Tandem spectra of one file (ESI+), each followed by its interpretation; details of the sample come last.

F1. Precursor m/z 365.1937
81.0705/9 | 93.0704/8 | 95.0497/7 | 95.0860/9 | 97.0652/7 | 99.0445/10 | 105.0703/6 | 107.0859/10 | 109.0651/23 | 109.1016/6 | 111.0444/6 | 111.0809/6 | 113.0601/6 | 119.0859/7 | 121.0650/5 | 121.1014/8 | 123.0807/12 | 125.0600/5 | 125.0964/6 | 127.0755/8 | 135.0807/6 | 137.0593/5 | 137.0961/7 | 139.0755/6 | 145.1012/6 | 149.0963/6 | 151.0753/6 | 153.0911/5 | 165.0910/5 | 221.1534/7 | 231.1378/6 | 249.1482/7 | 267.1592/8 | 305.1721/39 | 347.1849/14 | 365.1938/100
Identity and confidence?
C18H30NaO6+; most likely C18H30O6 as [M+Na]+. No structure assigned. Estimated probability 0.78. RT = 445 s.
Annotated peaks: 81.0705 C6H9+; 93.0704 C7H9+; 95.0497 C6H7O+; 95.0860 C7H11+; 97.0652 C6H9O+; 99.0445 C5H7O2+; 105.0703 C8H9+; 107.0859 C8H11+; 109.0651 C7H9O+; 109.1016 C8H13+; 111.0444 C6H7O2+; 111.0809 C7H11O+; 113.0601 C6H9O2+; 119.0859 C9H11+; 121.0650 C8H9O+; 125.0600 C7H9O2+; 125.0964 C8H13O+; 127.0755 C7H11O2+; 137.0593 C8H9O2+; 137.0961 C9H13O+; 139.0755 C8H11O2+; 145.1012 C11H13+; 151.0753 C9H11O2+; 153.0911 C9H13O2+; 165.0910 C10H13O2+; 221.1534 C14H21O2+ loss of C4H9NaO4; 231.1378 C15H19O2+ loss of C3H11NaO4; 249.1482 C15H21O3+ loss of C3H9NaO3; 267.1592 C15H23O4+ loss of C3H7NaO2; 305.1721 C16H26NaO4+ loss of C2H4O2; 347.1849 C18H28NaO5+ loss of H2O; 365.1938 C18H30NaO6+ (precursor)

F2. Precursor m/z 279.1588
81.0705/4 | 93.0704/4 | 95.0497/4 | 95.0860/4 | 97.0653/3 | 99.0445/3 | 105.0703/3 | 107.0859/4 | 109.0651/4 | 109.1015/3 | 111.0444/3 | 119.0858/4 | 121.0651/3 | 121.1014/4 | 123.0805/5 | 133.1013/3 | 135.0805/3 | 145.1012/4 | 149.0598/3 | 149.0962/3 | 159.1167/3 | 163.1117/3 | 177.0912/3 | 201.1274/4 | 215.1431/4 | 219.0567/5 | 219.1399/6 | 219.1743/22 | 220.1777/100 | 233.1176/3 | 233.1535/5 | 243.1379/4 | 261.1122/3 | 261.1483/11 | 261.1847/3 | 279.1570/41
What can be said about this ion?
Best ion formula, uncertain: C16H23O4+. This scan alone may not settle the call. Some main peaks are unassigned, so the spectrum may be mixed. RT = 448 s

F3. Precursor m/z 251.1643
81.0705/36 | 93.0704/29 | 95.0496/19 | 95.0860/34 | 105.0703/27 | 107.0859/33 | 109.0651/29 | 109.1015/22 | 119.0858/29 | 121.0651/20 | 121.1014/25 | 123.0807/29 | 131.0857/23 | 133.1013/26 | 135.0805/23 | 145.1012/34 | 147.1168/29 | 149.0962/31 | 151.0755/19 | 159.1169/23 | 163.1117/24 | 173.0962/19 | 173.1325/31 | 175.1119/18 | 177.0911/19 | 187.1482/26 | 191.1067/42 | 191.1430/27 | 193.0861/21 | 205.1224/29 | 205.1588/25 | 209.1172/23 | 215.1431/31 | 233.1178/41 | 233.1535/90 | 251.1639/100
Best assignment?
C15H23O3+; most likely C15H22O3 as [M+H]+. No structure assigned. Estimated probability 0.89. RT = 450 s.
Annotated peaks: 81.0705 C6H9+ loss of C9H14O3; 93.0704 C7H9+ loss of C8H14O3; 95.0496 C6H7O+ loss of C9H16O2; 95.0860 C7H11+ loss of C8H12O3; 105.0703 C8H9+ loss of C7H14O3; 107.0859 C8H11+ loss of C7H12O3; 109.0651 C7H9O+ loss of C8H14O2; 109.1015 C8H13+ loss of C7H10O3; 119.0858 C9H11+ loss of C6H12O3; 121.0651 C8H9O+ loss of C7H14O2; 131.0857 C10H11+ loss of C5H12O3; 145.1012 C11H13+ loss of C4H10O3; 147.1168 C11H15+ loss of C4H8O3; 151.0755 C9H11O2+ loss of C6H12O; 159.1169 C12H15+ loss of C3H8O3; 163.1117 C11H15O+ loss of C4H8O2; 173.0962 C12H13O+ loss of C3H10O2; 173.1325 C13H17+ loss of C2H6O3; 175.1119 C12H15O+ loss of C3H8O2; 177.0911 C11H13O2+ loss of C4H10O; 187.1482 C14H19+ loss of CH2O2 + H2O; 191.1067 C12H15O2+ loss of C3H8O; 191.1430 C13H19O+ loss of C2H4O2; 193.0861 C11H13O3+ loss of C4H10; 205.1224 C13H17O2+ loss of C2H6O; 205.1588 C14H21O+ loss of CH2O2; 209.1172 C12H17O3+ loss of C3H6; 215.1431 C15H19O+ loss of 2 H2O; 233.1535 C15H21O2+ loss of H2O; 251.1639 C15H23O3+ (precursor)

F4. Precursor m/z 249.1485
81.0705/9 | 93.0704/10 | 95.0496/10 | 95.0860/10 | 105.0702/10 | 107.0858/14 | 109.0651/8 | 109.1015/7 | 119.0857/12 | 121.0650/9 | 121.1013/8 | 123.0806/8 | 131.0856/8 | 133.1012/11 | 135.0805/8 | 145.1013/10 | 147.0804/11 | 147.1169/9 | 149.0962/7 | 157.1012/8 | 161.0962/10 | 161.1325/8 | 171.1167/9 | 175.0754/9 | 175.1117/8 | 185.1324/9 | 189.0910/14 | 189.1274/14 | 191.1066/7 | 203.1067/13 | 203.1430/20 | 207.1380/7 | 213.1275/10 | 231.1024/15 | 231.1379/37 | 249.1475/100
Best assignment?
Precursor loses H2O to 231.1379, CH2O2 to 203.1430, C2H6O to 203.1067, C2H4O2 to 189.1274. Fragments with one fitting formula: 171.1167 C13H15+, 161.1325 C12H17+, 157.1012 C12H13+, 147.1169 C11H15+, 145.1013 C11H13+, 131.0856 C10H11+, 121.0650 C8H9O+, 119.0857 C9H11+, 109.1015 C8H13+, 109.0651 C7H9O+, 107.0858 C8H11+, 105.0702 C8H9+, 95.0860 C7H11+, 95.0496 C6H7O+, 93.0704 C7H9+, 81.0705 C6H9+. RT = 452 s

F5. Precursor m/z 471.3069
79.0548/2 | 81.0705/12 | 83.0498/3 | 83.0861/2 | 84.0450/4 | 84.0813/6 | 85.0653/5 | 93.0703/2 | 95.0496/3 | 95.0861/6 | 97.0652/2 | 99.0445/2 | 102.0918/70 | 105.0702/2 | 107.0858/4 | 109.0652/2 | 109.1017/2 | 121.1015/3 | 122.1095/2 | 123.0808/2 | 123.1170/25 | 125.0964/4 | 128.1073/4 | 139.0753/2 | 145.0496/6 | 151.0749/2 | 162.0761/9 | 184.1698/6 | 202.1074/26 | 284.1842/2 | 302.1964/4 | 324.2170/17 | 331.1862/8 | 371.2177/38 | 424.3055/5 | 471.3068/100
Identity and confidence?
C24H43N2O7+; most likely C24H42N2O7 as [M+H]+. No structure assigned. This scan alone may not settle the call. Estimated probability 0.74. RT = 452 s.
Annotated peaks: 81.0705 C6H9+; 84.0450 C4H6NO+; 84.0813 C5H10N+; 85.0653 C5H9O+; 95.0861 C7H11+; 102.0918 C5H12NO+; 107.0858 C8H11+; 123.1170 C9H15+; 125.0964 C8H13O+; 128.1073 C7H14NO+; 145.0496 C6H9O4+; 162.0761 C6H12NO4+; 184.1698 C11H22NO+; 202.1074 C9H16NO4+; 302.1964 C15H28NO5+ loss of C9H15NO2; 324.2170 C18H30NO4+ loss of C6H13NO3; 331.1862 C15H27N2O6+ loss of C9H16O; 371.2177 C18H31N2O6+ loss of C6H12O; 471.3068 C24H43N2O7+ (precursor)

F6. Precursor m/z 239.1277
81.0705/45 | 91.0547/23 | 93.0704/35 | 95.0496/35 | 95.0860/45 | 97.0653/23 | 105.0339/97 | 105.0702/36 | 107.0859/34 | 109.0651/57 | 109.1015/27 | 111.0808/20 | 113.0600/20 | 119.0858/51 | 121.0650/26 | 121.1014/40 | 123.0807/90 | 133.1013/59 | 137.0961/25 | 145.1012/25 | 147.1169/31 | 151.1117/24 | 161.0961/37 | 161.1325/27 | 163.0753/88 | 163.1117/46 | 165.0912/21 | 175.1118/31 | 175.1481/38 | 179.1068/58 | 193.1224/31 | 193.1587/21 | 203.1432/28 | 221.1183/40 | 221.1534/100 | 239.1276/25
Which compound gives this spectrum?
Ion formula C13H19O4+; adduct and structure open. Class: Benzene and substituted derivatives. Estimated probability 1.00. RT = 452 s.
Annotated peaks: 81.0705 C6H9+ loss of C7H10O4; 91.0547 C7H7+ loss of C6H12O4; 93.0704 C7H9+ loss of C6H10O4; 95.0496 C6H7O+ loss of C7H12O3; 95.0860 C7H11+ loss of C6H8O4; 97.0653 C6H9O+ loss of C7H10O3; 105.0339 C7H5O+ loss of C6H14O3; 105.0702 C8H9+ loss of C5H10O4; 107.0859 C8H11+ loss of C5H8O4; 109.0651 C7H9O+ loss of C6H10O3; 109.1015 C8H13+ loss of C5H6O4; 111.0808 C7H11O+ loss of C6H8O3; 113.0600 C6H9O2+ loss of C7H10O2; 119.0858 C9H11+ loss of C4H8O4; 121.0650 C8H9O+ loss of C5H10O3; 137.0961 C9H13O+ loss of C4H6O3; 145.1012 C11H13+ loss of C2H6O4; 147.1169 C11H15+ loss of C2H4O4; 151.1117 C10H15O+ loss of C3H4O3; 161.0961 C11H13O+ loss of C2H6O3; 161.1325 C12H17+ loss of CH2O4; 163.0753 C10H11O2+ loss of C3H8O2; 163.1117 C11H15O+ loss of C2H4O3; 165.0912 C10H13O2+ loss of C3H6O2; 175.1118 C12H15O+ loss of CH2O2 + H2O; 179.1068 C11H15O2+ loss of C2H4O2; 193.1224 C12H17O2+ loss of CH2O2; 221.1183 C13H17O3+ loss of H2O; 239.1276 C13H19O4+ (precursor)

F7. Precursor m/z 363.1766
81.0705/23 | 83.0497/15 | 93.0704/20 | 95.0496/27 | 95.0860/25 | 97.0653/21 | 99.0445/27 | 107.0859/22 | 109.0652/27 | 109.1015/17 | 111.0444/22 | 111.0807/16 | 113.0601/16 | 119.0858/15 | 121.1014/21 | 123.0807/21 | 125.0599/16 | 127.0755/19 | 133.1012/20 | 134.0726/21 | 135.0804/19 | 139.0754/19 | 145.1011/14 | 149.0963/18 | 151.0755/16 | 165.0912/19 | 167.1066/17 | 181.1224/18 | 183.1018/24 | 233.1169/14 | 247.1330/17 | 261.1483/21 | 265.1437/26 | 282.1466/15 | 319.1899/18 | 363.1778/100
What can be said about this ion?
Best ion formula, uncertain: C18H28NaO6+. This ion alone may not settle the call. Estimated probability 0.56. RT = 453 s.
Annotated peaks: 81.0705 C6H9+; 83.0497 C5H7O+; 93.0704 C7H9+; 95.0496 C6H7O+; 95.0860 C7H11+; 97.0653 C6H9O+; 99.0445 C5H7O2+; 107.0859 C8H11+; 109.0652 C7H9O+; 109.1015 C8H13+; 111.0444 C6H7O2+; 111.0807 C7H11O+; 113.0601 C6H9O2+; 119.0858 C9H11+; 125.0599 C7H9O2+; 127.0755 C7H11O2+; 134.0726 C9H10O+•; 139.0754 C8H11O2+; 145.1011 C11H13+; 151.0755 C9H11O2+; 165.0912 C10H13O2+ loss of C8H15NaO4; 167.1066 C10H15O2+ loss of C8H13NaO4; 181.1224 C11H17O2+ loss of C7H11NaO4; 183.1018 C10H15O3+ loss of C8H13NaO3; 233.1169 C14H17O3+ loss of C4H11NaO3; 247.1330 C15H19O3+ loss of C3H9NaO3; 261.1483 C16H21O3+ loss of C2H7NaO3; 265.1437 C15H21O4+ loss of C3H7NaO2; 282.1466 C15H22O5+•; 319.1899 C17H28NaO4+ loss of CO2; 363.1778 C18H28NaO6+ (precursor)

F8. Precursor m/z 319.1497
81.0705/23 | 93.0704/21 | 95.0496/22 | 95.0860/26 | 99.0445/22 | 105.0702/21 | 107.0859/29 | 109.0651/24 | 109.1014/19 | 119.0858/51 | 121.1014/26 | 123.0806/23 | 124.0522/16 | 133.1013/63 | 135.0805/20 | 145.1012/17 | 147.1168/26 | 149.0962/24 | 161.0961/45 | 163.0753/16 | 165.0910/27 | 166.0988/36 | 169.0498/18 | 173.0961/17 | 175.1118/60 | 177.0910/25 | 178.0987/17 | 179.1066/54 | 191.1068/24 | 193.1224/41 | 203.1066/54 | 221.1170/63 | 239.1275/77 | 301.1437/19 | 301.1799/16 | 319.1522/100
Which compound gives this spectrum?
Best ion formula, uncertain: C16H24NaO5+. Estimated probability 0.63. RT = 454 s.
Annotated peaks: 81.0705 C6H9+; 93.0704 C7H9+; 95.0496 C6H7O+; 95.0860 C7H11+; 99.0445 C5H7O2+; 105.0702 C8H9+; 107.0859 C8H11+; 109.0651 C7H9O+; 109.1014 C8H13+; 119.0858 C9H11+; 124.0522 C7H8O2+•; 145.1012 C11H13+ loss of C5H11NaO5; 147.1168 C11H15+ loss of C5H9NaO5; 161.0961 C11H13O+ loss of C5H11NaO4; 163.0753 C10H11O2+ loss of C6H13NaO3; 165.0910 C10H13O2+ loss of C6H11NaO3; 166.0988 C10H14O2+•; 169.0498 C8H9O4+ loss of C8H15NaO; 173.0961 C12H13O+ loss of C4H11NaO4; 175.1118 C12H15O+ loss of C4H9NaO4; 177.0910 C11H13O2+ loss of C5H11NaO3; 178.0987 C11H14O2+•; 179.1066 C11H15O2+ loss of C5H9NaO3; 191.1068 C12H15O2+ loss of C4H9NaO3; 193.1224 C12H17O2+ loss of C4H7NaO3; 203.1066 C13H15O2+ loss of C3H9NaO3; 221.1170 C13H17O3+ loss of C3H7NaO2; 239.1275 C13H19O4+ loss of C3H5NaO; 319.1522 C16H24NaO5+ (precursor)

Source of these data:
Species named by the depositors: Lingulodinium
Acquired on: Q Exactive
Setting: coastal pier, red tide bloom
Method: positive mode
Material: sea spray aerosol (PPL extracted)
Study: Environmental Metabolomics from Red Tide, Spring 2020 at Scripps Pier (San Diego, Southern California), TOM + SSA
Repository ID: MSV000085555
